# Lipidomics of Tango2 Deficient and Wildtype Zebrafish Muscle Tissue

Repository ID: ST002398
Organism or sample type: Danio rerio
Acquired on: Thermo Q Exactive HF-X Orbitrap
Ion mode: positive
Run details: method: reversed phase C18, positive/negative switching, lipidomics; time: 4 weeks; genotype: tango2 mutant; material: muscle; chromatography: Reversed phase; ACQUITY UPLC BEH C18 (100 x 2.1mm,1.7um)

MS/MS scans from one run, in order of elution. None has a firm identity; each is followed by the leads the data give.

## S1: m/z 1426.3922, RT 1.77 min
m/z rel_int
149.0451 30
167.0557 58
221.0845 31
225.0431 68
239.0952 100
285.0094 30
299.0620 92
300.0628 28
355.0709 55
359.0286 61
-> Reads as siloxane background ion. (p = 0.95)

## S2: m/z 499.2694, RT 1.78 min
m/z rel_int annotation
86.0971 4
91.0547 10 C7H7+
105.0704 8 C8H9+
111.0809 4 C7H11O+
119.0859 14 C9H11+
133.1014 100 C10H13+
147.0806 50 C10H11O+
153.0913 4 C9H13O2+
171.1017 4 C9H15O3+
216.1236 5
-> Tentative composition C29H39O7+. (p = 0.63)

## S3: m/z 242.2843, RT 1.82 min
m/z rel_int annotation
86.0971 1 C5H12N+
142.1593 3 C9H20N+
184.2062 1 C12H26N+ (C4H10 lost)
186.2220 2 C12H28N+ (C4H8 lost)
242.2843 100 C16H36N+ precursor
-> [M]+ of C16H36N; best candidate, uncertain: Tetrabutylammonium, CCCC[N+](CCCC)(CCCC)CCCC. Class: Organonitrogen compounds. (p = 0.63).
Ranked candidates for C16H36N [M]+: Tetrabutylammonium, CCCC[N+](CCCC)(CCCC)CCCC, p=0.63; none of these, p=0.37

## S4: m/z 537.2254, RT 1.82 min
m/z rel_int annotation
81.0704 33 C6H9+
89.0600 44
95.0857 45 C7H11+
105.0700 47 C8H9+
109.1015 56 C8H13+
122.0540 40
123.0418 58
123.1168 40 C9H15+
397.1545 40
481.1520 100
-> Tentative composition C29H38KO7+. This ion alone may not settle the call. (p = 0.81)

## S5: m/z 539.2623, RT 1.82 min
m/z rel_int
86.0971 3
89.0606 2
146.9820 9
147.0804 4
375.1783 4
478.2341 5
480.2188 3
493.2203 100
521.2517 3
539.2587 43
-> Mass differences fit C2H6O to 493.2203. No confident formula. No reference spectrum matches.

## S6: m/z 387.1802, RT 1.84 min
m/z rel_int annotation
57.0707 2
71.0499 2
83.0497 5 C5H7O+
101.0604 3
105.0704 100 C8H9+
175.0157 17
231.0782 5
268.2638 7
275.0684 8
331.1308 47
-> C22H27O6+; most likely C22H26O6 as [M+H]+. No structure assigned. (p = 0.76) The spectrum may be mixed.
Ranked candidates for C22H26O6 [M+H]+: Cc1ccc(C2OC3COC(c4ccc(C)cc4)OC3C(C(O)CO)O2)cc1, p=0.51; Cc1ccc(C2OCC(C(O)C(O)C3COC(c4ccc(C)cc4)O3)O2)cc1, p=0.05; none of these, p=0.44

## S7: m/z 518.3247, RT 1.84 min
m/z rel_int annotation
86.0970 5 C5H12N+
125.0003 2
184.0735 100 C5H15NO4P+
-> Probably LPC 18:3, C26H48NO7P, as [M+H]+. (p = 0.85)

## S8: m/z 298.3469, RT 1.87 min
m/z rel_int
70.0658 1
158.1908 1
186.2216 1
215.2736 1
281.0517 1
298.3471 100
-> Composition C20H44N+; not identified further.

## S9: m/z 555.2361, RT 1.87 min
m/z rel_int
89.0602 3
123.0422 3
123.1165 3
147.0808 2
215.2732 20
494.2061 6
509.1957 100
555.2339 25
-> Mass differences fit C2H6O to 509.1957. Formula candidates: C32H36NaO7+ (score 0.65, explains 62%). The first would be C32H36O7 as [M+Na]+. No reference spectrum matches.

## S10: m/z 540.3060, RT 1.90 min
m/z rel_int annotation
67.0550 5 C5H7+
81.0705 6 C6H9+
86.0971 26 C5H12N+
89.0598 4
95.0862 6 C7H11+
146.9819 100 C2H5NaO4P+
335.2584 33
357.2403 10
481.2325 43 C23H39NaO7P+ (C3H9N lost)
494.2236 45
-> A weak lead: LPC 18:3, C26H48NO7P, [M+Na]+. (p = 0.62)

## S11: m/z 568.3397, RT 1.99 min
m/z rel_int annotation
86.0971 6 C5H12N+
125.0004 3
184.0736 100 C5H15NO4P+
-> Probably LPC 22:6, C30H50NO7P, as [M+H]+. (p = 0.84)

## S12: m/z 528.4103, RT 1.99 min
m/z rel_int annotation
57.0706 19 C4H9+
71.0862 25 C5H11+
73.0655 7 C4H9O+
85.1018 24 C6H13+
87.0446 6 C4H7O2+
89.0603 100 C4H9O2+
117.0915 6 C6H13O2+
133.0861 46 C6H13O3+
177.1118 15
202.1087 5 C9H16NO4+
-> Likely CCCCCCCCCCOCCOCCOCCOCCOCCOCCOCCOCCO or a close isomer (C26H54O9, [M+NH4]+). Class: Organooxygen compounds. (p = 0.71).
Ranked candidates for C26H54O9 [M+NH4]+: CCCCCCCCCCOCCOCCOCCOCCOCCOCCOCCOCCO, p=0.71; none of these, p=0.29

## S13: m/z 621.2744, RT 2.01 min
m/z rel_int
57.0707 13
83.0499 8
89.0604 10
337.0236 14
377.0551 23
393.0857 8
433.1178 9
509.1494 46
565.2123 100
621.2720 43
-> Mass differences fit C4H8 to 565.2123. Fragments with one fitting formula: 89.0604 C4H9O2+, 83.0499 C5H7O+, 57.0707 C4H9+. No confident formula. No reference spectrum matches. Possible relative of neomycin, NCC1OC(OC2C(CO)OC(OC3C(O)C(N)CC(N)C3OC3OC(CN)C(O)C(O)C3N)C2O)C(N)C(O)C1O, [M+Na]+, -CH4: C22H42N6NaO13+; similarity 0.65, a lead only.

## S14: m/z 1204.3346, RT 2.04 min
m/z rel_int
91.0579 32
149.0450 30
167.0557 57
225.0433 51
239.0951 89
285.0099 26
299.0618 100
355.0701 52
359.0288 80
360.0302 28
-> No confident formula. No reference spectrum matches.

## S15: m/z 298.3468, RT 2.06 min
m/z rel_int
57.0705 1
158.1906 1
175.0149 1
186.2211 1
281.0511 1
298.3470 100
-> Composition C20H44N+; not identified further.

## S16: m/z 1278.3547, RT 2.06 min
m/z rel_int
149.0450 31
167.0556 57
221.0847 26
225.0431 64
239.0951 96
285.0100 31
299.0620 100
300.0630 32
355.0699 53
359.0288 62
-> Reads as siloxane background ion. (p = 0.95)

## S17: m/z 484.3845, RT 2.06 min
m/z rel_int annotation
57.0706 18 C4H9+
71.0861 24 C5H11+
73.0653 6 C4H9O+
85.1017 27 C6H13+
89.0603 100 C4H9O2+
117.0915 5 C6H13O2+
133.0861 51 C6H13O3+
141.1637 5 C10H21+
177.1123 16 C8H17O4+
229.2157 5
-> [M+NH4]+ of C24H50O8; a weak lead is CCCCCCCCCCOCCOCCOCCOCCOCCOCCOCCO or something close to it. Class: Organooxygen compounds. (p = 0.68).
Ranked candidates for C24H50O8 [M+NH4]+: CCCCCCCCCCOCCOCCOCCOCCOCCOCCOCCO, p=0.68; none of these, p=0.32

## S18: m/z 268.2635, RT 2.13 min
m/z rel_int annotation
57.0705 1 C4H9+
58.0658 1 C3H8N+
71.0860 1 C5H11+
85.1019 1 C6H13+
95.0860 1 C7H11+
98.9847 2
109.1016 1 C8H13+
211.2061 2 C14H27O+ (C3H7N lost)
215.9255 2
268.2637 100 C17H34NO+ precursor
-> Composition C17H34NO+; not identified further. (p = 0.93)

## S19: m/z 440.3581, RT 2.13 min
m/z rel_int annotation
57.0706 19 C4H9+
71.0862 26 C5H11+
73.0653 7 C4H9O+
85.1018 26 C6H13+
89.0603 100 C4H9O2+
133.0861 55 C6H13O3+
141.1638 6 C10H21+
177.1119 16 C8H17O4+
283.1756 8 C12H27O7+
423.3307 5
-> [M+NH4]+ of C22H46O7; a weak lead is CCCCCCCCCCOCCOCCOCCOCCOCCOCCO or something close to it. Class: Organooxygen compounds. (p = 0.64).
Ranked candidates for C22H46O7 [M+NH4]+: CCCCCCCCCCOCCOCCOCCOCCOCCOCCO, p=0.64; CC(C)CCCCCCCOCCOCCOCCOCCOCCOCCO, p=0.06; none of these, p=0.30

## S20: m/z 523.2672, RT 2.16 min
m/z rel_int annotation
97.0110 1
147.0803 4 C10H11O+
149.0959 2 C10H13O+
177.1098 2
195.1203 2
215.7467 4
341.1931 2
359.2058 9 C16H32NaO7+
505.2740 1
523.2676 100 C29H40NaO7+ precursor
-> Tentative composition C29H40NaO7+. (p = 0.54)

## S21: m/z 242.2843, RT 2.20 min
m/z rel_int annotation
86.0971 1 C5H12N+
142.1591 3 C9H20N+
184.2065 1 C12H26N+ (C4H10 lost)
186.2220 2 C12H28N+ (C4H8 lost)
217.0695 1
242.2844 100 C16H36N+ precursor
-> [M]+ of C16H36N; best candidate, uncertain: Tetrabutylammonium, CCCC[N+](CCCC)(CCCC)CCCC. Class: Organonitrogen compounds. (p = 0.63).
Ranked candidates for C16H36N [M]+: Tetrabutylammonium, CCCC[N+](CCCC)(CCCC)CCCC, p=0.63; none of these, p=0.37

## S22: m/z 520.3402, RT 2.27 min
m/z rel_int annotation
86.0970 5 C5H12N+
104.1075 2
184.0736 100 C5H15NO4P+
-> Probably LPC 18:2, C26H50NO7P, as [M+H]+. (p = 0.84)

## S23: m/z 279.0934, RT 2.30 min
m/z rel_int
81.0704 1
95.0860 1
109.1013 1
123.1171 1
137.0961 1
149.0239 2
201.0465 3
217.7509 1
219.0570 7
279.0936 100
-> Tentative composition C18H16OP+.

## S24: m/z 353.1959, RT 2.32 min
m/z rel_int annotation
57.0706 6 C4H9+
69.0341 4 C4H5O+
81.0705 5 C6H9+
83.0862 5 C6H11+
85.0654 9 C5H9O+
111.0808 14 C7H11O+
147.0806 100 C10H11O+
153.0913 8 C9H13O2+
165.0914 10 C10H13O2+
171.1018 7 C9H15O3+
-> C19H29O6+; most likely C19H28O6 as [M+H]+. No structure assigned. (p = 0.89)

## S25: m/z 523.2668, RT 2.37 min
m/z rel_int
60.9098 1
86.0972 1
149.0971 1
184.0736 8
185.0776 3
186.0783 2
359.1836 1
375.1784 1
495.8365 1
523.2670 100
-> Fragments with one fitting formula: 149.0971 C10H13O+, 86.0972 C5H12N+. No confident formula. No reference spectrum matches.

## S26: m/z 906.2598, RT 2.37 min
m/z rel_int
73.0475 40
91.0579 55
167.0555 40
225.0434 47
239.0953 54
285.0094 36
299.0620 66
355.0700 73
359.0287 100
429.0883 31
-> Reads as siloxane background ion. (p = 0.95)

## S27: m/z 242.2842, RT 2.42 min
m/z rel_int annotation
86.0971 1 C5H12N+
142.1592 3 C9H20N+
184.2057 1
186.2218 2 C12H28N+ (C4H8 lost)
215.0764 1
215.1031 1
242.2844 100 C16H36N+ precursor
-> [M]+ of C16H36N, probably Tetrabutylammonium, CCCC[N+](CCCC)(CCCC)CCCC. Class: Organonitrogen compounds. (p = 0.74).
Ranked candidates for C16H36N [M]+: Tetrabutylammonium, CCCC[N+](CCCC)(CCCC)CCCC, p=0.74; none of these, p=0.26

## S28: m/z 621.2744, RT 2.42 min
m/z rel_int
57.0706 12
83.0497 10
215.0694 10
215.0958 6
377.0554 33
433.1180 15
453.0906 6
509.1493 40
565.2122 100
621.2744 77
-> Mass differences fit C4H8 to 565.2122. Fragments with one fitting formula: 83.0497 C5H7O+, 57.0706 C4H9+. Formula candidates: C32H47O8P2+ (score 0.21, explains 98%). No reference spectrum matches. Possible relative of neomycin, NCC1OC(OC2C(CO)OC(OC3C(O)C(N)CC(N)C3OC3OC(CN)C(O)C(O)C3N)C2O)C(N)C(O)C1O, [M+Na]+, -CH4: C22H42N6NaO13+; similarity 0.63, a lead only.

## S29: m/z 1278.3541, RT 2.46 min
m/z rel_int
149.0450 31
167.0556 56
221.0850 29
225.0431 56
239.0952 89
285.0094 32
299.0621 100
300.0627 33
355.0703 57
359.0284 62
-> No confident formula. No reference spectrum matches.

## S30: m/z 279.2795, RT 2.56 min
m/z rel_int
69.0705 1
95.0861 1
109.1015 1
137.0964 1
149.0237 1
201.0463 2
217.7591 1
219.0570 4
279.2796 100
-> Fragments with one fitting formula: 109.1015 C8H13+, 95.0861 C7H11+, 69.0705 C5H9+. No confident formula. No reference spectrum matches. The spectrum may be mixed.

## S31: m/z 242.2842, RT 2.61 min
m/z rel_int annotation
142.1593 3 C9H20N+
184.2063 1 C12H26N+ (C4H10 lost)
186.2220 3 C12H28N+ (C4H8 lost)
242.2843 100 C16H36N+ precursor
-> [M]+ of C16H36N; best candidate, uncertain: Tetrabutylammonium, CCCC[N+](CCCC)(CCCC)CCCC. Class: Organonitrogen compounds. (p = 0.54).
Ranked candidates for C16H36N [M]+: Tetrabutylammonium, CCCC[N+](CCCC)(CCCC)CCCC, p=0.54; none of these, p=0.46

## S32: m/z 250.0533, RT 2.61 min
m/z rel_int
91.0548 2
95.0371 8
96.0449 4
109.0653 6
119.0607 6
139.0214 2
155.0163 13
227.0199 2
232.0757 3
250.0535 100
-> Fragments with one fitting formula: 109.0653 C7H9O+, 96.0449 C5H6NO+, 91.0548 C7H7+. Possible markers: 91.0548 (benzyl or tropylium). No confident formula. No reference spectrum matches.

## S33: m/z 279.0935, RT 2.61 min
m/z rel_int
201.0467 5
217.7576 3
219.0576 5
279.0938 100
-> C18H15OP, seen as [M+H]+; assigned to Triphenylphosphine oxide, O=P(c1ccccc1)(c1ccccc1)c1ccccc1. The spectrum may be mixed.

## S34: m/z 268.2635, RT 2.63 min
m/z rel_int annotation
57.0706 2 C4H9+
58.0659 1 C3H8N+
71.0863 1 C5H11+
85.1016 1 C6H13+
95.0860 1 C7H11+
109.1015 1 C8H13+
123.1171 1 C9H15+
136.0620 2
211.2063 1 C14H27O+ (C3H7N lost)
268.2638 100 C17H34NO+ precursor
-> Composition C17H34NO+; not identified further. (p = 1.00)
